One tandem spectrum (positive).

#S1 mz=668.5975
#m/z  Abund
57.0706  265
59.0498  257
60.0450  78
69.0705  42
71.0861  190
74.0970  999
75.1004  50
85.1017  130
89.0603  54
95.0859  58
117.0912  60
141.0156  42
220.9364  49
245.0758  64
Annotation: Tentative formulas, best first: C44H78NO3+ 0.84. Under C44H78NO3+: assigned ions: 117.0912 C6H13O2+, 95.0859 C7H11+, 85.1017 C6H13+, 71.0861 C5H11+, 69.0705 C5H9+, 59.0498 C3H7O+, 57.0706 C4H9+. tR 11.4 min.

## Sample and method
Source given for the study: environmental samples
Mass spectrometer: Q Exactive HF
Preparation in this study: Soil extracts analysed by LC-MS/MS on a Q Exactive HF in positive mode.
Method: positive mode LC-MS/MS, Q Exactive HF
Material: forest soil
Setting: forest
Data set: Tuebingen Forest Soil Meta-Metabolome
